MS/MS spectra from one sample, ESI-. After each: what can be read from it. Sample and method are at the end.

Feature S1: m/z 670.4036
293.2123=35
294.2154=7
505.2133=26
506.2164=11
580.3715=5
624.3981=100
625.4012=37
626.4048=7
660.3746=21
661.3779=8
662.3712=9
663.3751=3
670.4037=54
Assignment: Tentative composition C32H56N5O10-. This scan alone may not settle the call. Estimated probability 0.79.
Peaks: 293.2123: C18H29O3-; 580.3715: C29H50N5O7- loss of C3H6O3; 624.3981: C31H54N5O8- loss of CH2O2; 670.4037: C32H56N5O10- (precursor)

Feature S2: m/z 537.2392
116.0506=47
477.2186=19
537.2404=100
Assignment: Tentative composition C33H33N2O5-. Estimated probability 0.52.
Peaks: 116.0506: C8H6N-; 477.2186: C31H29N2O3- loss of C2H4O2; 537.2404: C33H33N2O5- (precursor)

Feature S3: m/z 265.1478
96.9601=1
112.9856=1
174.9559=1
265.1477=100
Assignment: Tentative composition C12H25O4S-.

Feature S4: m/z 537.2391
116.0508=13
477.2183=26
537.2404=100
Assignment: Tentative composition C33H33N2O5-. Estimated probability 0.52.
Peaks: 116.0508: C8H6N-; 477.2183: C31H29N2O3- loss of C2H4O2; 537.2404: C33H33N2O5- (precursor)

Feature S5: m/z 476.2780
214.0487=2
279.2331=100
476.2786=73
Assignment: Ion C23H43NO7P-, likely [M-H]- of C23H44NO7P; structure open. Estimated probability 1.00.
Peaks: 279.2331: C18H31O2- loss of C5H12NO5P; 476.2786: C23H43NO7P- (precursor)

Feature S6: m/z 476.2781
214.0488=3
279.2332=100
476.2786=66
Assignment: Ion C23H43NO7P-, likely [M-H]- of C23H44NO7P; structure open. Estimated probability 1.00.
Peaks: 279.2332: C18H31O2- loss of C5H12NO5P; 476.2786: C23H43NO7P- (precursor)

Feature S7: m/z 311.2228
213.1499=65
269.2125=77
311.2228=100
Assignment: Ion C18H31O4-, likely [M-H]- of C18H32O4; structure open. Estimated probability 0.81.
Peaks: 213.1499: C12H21O3- loss of C6H10O; 269.2125: C16H29O3- loss of C2H2O; 311.2228: C18H31O4- (precursor)

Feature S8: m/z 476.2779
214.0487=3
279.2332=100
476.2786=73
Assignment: Ion C23H43NO7P-, likely [M-H]- of C23H44NO7P; structure open. Likely class: Glycerophospholipids. Estimated probability 1.00.
Peaks: 279.2332: C18H31O2- loss of C5H12NO5P; 476.2786: C23H43NO7P- (precursor)

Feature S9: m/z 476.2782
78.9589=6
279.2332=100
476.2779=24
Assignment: Ion C23H43NO7P-, likely [M-H]- of C23H44NO7P; structure open. Likely class: Glycerophospholipids. Estimated probability 0.98.
Peaks: 78.9589: O3P-; 279.2332: C18H31O2- loss of C5H12NO5P; 476.2779: C23H43NO7P- (precursor)

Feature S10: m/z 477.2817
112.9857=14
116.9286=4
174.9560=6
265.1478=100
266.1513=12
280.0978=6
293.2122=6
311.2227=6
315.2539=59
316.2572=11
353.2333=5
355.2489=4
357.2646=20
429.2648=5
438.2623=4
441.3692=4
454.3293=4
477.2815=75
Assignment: The ion is C23H43NO7P-. What was isolated is the M+1 isotope of that ion.

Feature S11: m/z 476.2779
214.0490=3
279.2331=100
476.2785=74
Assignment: Ion C23H43NO7P-, likely [M-H]- of C23H44NO7P; structure open. Likely class: Glycerophospholipids. Estimated probability 1.00.
Peaks: 279.2331: C18H31O2- loss of C5H12NO5P; 476.2785: C23H43NO7P- (precursor)

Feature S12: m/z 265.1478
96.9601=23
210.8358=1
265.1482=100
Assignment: Likely Dodecyl sulfate, CCCCCCCCCCCCOS(=O)(=O)O or a close isomer (C12H26O4S, [M-H]-). Likely class: Organic sulfuric acids and derivatives. This scan alone may not settle the call. Estimated probability 0.74.
Candidates for C12H26O4S [M-H]-, with the chance of each: Dodecyl sulfate, CCCCCCCCCCCCOS(=O)(=O)O: 0.74; not listed: 0.26
Peaks: 96.9601: HO4S- loss of C12H24; 265.1482: C12H25O4S- (precursor)

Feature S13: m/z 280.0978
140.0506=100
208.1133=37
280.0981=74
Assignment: Ion C17H14NO3-, likely [M-H]- of C17H15NO3; structure open. Estimated probability 0.96.
Candidates for C17H15NO3 [M-H]-, with the chance of each: CC(C)=C1C(=O)OC(=O)C1=Cc1cn(C)c2ccccc12: 0.08; 3-(1,2-dimethylindol-3-yl)-4-prop-1-enylfuran-2,5-dione, CC=CC1=C(c2c(C)n(C)c3ccccc23)C(=O)OC1=O: 0.05; not listed: 0.87
Peaks: 140.0506: C10H6N- loss of C7H8O3; 208.1133: C15H14N- loss of C2O3; 280.0981: C17H14NO3- (precursor)

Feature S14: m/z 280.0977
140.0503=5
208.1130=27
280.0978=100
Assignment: Ion C17H14NO3-, likely [M-H]- of C17H15NO3; structure open. Estimated probability 0.96.
Candidates for C17H15NO3 [M-H]-, with the chance of each: CC(C)=C1C(=O)OC(=O)C1=Cc1cn(C)c2ccccc12: 0.08; 3-(1,2-dimethylindol-3-yl)-4-prop-1-enylfuran-2,5-dione, CC=CC1=C(c2c(C)n(C)c3ccccc23)C(=O)OC1=O: 0.05; not listed: 0.87
Peaks: 140.0503: C10H6N- loss of C7H8O3; 208.1130: C15H14N- loss of C2O3; 280.0978: C17H14NO3- (precursor)

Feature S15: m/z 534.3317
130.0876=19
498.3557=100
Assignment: Tentative composition C26H49ClN3O6-. Estimated probability 0.58.
Peaks: 130.0876: C6H12NO2-; 498.3557: C26H48N3O6- loss of HCl

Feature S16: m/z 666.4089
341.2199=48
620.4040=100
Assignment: The ion is C33H56N5O9-. Likely class: Peptidomimetics. Estimated probability 0.97.
Peaks: 341.2199: C16H29N4O4-; 620.4040: C32H54N5O7- loss of CH2O2

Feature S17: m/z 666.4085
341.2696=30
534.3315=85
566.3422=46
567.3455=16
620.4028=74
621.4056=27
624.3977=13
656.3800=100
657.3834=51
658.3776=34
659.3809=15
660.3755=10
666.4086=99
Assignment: The ion is C33H56N5O9-. This scan alone may not settle the call.

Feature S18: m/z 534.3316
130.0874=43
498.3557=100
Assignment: Tentative composition C26H49ClN3O6-. Estimated probability 0.58.
Peaks: 130.0874: C6H12NO2-; 498.3557: C26H48N3O6- loss of HCl

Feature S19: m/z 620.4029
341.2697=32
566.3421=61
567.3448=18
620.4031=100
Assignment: The ion is C32H54N5O7-. This scan alone may not settle the call.

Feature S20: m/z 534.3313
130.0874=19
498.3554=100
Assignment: Tentative composition C26H49ClN3O6-. Estimated probability 0.58.
Peaks: 130.0874: C6H12NO2-; 498.3554: C26H48N3O6- loss of HCl

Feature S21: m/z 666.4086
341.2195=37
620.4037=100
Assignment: The ion is C33H56N5O9-. Likely class: Peptidomimetics. Estimated probability 0.97.
Peaks: 341.2195: C16H29N4O4-; 620.4037: C32H54N5O7- loss of CH2O2

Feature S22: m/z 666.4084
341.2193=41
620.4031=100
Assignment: The ion is C33H56N5O9-. Estimated probability 0.97.
Peaks: 620.4031: C32H54N5O7- loss of CH2O2

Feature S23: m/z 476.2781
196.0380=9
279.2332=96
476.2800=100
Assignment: Ion C23H43NO7P-, likely [M-H]- of C23H44NO7P; structure open. Likely class: Glycerophospholipids. Estimated probability 0.99.
Peaks: 196.0380: C5H11NO5P-; 279.2332: C18H31O2- loss of C5H12NO5P; 476.2800: C23H43NO7P- (precursor)

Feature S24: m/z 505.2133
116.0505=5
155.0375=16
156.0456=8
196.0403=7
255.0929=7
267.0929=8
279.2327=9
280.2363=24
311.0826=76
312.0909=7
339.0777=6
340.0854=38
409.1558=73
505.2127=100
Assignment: [M-H]- of C32H30N2O4; best candidate, uncertain: Asterriquinone, C=CC(C)(C)n1cc(C2=C(O)C(=O)C(c3cn(C(C)(C)C=C)c4ccccc34)=C(O)C2=O)c2ccccc21. Likely class: Indoles and derivatives. Estimated probability 0.55.
Candidates for C32H30N2O4 [M-H]-, with the chance of each: Asterriquinone, C=CC(C)(C)n1cc(C2=C(O)C(=O)C(c3cn(C(C)(C)C=C)c4ccccc34)=C(O)C2=O)c2ccccc21: 0.55; C=CC(C)(C)n1cc(C2=C(O)C(=O)C(c3cc4ccccc4n3C(C)(C)C=C)=C(O)C2=O)c2ccccc21: 0.06; C=CC(C)(C)c1[nH]c2ccccc2c1C1=C(O)C(=O)C(c2cn(C(C)(C)C=C)c3ccccc23)=C(O)C1=O (in silico): 0.05; not listed: 0.34
Peaks: 116.0505: C8H6N-; 156.0456: C10H6NO-; 255.0929: C18H11N2-; 267.0929: C19H11N2-; 311.0826: C20H11N2O2- loss of C12H18O2; 339.0777: C21H11N2O3- loss of C11H18O; 340.0854: C21H12N2O3-•; 409.1558: C26H21N2O3- loss of C6H8O; 505.2127: C32H29N2O4- (precursor)

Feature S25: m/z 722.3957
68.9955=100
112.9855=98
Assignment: The ion is C33H57N5NaO11-. Another ion of the same compound would help confirm this. Estimated probability 0.96.
Peaks: 68.9955: CH2NaO2-; 112.9855: C2H2NaO4-
